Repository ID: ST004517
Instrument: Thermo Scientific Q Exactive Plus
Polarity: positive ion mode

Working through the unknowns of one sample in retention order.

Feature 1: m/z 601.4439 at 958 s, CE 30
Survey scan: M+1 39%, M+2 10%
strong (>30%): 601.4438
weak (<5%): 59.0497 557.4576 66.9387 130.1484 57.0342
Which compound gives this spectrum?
By mass alone: 59.0497 C3H7O+, 57.0342 C3H5O+.

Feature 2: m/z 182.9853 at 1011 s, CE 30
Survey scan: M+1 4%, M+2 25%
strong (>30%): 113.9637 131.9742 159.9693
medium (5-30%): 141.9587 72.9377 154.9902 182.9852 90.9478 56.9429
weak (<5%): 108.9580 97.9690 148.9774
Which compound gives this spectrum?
Likely inorganic or metal-containing ion.

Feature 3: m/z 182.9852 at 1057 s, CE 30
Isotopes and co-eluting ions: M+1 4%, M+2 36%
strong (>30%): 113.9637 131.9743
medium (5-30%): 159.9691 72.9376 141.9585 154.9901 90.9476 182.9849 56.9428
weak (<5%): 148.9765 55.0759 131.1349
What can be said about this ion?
Likely inorganic or metal-containing ion.

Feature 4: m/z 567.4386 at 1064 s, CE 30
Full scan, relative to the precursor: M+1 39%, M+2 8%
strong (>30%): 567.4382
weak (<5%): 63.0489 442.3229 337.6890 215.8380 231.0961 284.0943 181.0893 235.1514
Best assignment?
Ion formula probably C35H60NaO4+. This ion alone may not settle the call.

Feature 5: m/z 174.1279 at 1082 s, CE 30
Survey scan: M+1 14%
strong (>30%): 174.1278 [C12H16N+ (precursor)]
medium (5-30%): 132.0808 [C9H10N+ (loss of C3H6)] 151.9380
weak (<5%): 118.0651 [C8H8N+ (loss of C4H8)] 159.1044 [C11H13N+•] 145.0888 [C10H11N+•] 133.9272 92.9006 144.0812 [C10H10N+ (loss of C2H6)] 146.0970 [C10H12N+ (loss of C2H4)] 158.0965 [C11H12N+ (loss of CH4)] 157.1003 [C12H13+ (loss of NH3)] 142.9283
Annotation?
Tentatively 2,2,4-Trimethyl-1,2-dihydroquinoline, CC1=CC(C)(C)Nc2ccccc21 or a related isomer (C12H15N, [M+H]+). Likely class: Quinolines and derivatives.
Candidates for C12H15N [M+H]+, with the chance of each: 2,2,4-Trimethyl-1,2-dihydroquinoline, CC1=CC(C)(C)Nc2ccccc21, p=43%; none of these, p=57%

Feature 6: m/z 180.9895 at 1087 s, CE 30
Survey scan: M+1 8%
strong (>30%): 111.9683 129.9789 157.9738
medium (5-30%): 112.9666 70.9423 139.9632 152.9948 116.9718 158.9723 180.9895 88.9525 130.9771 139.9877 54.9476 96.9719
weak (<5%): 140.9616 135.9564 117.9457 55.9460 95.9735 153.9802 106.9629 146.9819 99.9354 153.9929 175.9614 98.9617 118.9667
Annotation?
Likely inorganic or metal-containing ion.

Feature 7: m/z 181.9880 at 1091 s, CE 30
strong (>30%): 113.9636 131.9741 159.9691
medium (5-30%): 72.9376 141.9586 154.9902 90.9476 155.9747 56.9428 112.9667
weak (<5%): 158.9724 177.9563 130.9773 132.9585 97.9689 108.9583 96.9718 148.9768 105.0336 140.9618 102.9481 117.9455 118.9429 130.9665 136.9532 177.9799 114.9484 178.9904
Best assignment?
Likely inorganic or metal-containing ion.

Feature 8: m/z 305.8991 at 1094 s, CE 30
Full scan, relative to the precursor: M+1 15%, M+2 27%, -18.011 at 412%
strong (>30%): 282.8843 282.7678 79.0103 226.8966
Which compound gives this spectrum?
Likely inorganic or metal-containing ion.

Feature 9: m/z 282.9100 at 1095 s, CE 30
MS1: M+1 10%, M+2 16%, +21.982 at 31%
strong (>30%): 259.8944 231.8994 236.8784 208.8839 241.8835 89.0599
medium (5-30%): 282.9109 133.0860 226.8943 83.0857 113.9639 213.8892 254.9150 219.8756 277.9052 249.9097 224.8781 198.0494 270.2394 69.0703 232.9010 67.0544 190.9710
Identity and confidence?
Likely inorganic or metal-containing ion.

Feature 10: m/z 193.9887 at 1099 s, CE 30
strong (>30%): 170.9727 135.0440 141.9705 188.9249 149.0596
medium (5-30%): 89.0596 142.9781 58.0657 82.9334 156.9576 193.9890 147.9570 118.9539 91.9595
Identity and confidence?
Likely inorganic or metal-containing ion.

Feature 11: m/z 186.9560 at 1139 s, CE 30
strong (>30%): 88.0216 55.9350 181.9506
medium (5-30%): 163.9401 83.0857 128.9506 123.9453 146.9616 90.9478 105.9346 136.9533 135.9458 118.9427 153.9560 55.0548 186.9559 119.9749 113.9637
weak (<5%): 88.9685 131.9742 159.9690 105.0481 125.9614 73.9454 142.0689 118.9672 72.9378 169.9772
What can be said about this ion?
Likely inorganic or metal-containing ion. The spectrum may be mixed.

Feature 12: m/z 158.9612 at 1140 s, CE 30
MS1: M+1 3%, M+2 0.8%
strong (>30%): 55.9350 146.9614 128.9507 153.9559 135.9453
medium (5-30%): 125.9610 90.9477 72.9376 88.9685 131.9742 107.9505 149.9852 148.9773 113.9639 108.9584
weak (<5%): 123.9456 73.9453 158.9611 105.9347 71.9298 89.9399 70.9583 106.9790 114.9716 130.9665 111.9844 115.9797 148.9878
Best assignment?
Likely inorganic or metal-containing ion.

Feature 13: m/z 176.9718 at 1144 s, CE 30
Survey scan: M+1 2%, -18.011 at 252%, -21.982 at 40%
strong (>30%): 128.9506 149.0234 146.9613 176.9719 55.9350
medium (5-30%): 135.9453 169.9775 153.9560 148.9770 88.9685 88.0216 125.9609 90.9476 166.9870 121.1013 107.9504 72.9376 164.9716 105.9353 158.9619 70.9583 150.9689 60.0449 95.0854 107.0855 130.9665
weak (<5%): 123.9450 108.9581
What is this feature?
Likely inorganic or metal-containing ion.

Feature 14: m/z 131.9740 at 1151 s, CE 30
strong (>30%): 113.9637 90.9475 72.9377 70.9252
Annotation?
Likely inorganic or metal-containing ion. The spectrum may be mixed.

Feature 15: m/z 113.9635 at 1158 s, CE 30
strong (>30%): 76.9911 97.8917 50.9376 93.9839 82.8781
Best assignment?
Likely inorganic or metal-containing ion. The spectrum may be mixed.

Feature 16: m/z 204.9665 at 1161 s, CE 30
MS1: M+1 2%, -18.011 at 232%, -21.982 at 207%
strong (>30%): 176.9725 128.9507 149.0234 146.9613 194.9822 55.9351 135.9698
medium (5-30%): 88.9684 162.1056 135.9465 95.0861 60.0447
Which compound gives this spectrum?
Likely inorganic or metal-containing ion. This scan alone may not settle the call.

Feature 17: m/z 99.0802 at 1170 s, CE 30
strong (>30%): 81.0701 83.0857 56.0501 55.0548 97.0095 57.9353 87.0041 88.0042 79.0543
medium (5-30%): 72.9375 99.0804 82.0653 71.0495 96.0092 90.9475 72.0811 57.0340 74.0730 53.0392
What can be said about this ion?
C6H11O+; most likely C6H10O as [M+H]+. No structure assigned. The spectrum may be mixed.

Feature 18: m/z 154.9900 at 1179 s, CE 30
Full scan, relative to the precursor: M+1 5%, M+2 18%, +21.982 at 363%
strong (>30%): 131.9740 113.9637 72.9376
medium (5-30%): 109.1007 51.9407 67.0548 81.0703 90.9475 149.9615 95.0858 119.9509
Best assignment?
No confident match or formula.

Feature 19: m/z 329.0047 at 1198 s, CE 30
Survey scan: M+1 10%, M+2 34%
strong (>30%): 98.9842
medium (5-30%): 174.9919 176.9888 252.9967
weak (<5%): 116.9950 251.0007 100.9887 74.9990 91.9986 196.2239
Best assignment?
Ion formula probably C9H19Cl3O4P+. The selected precursor is its M+2 isotope peak.
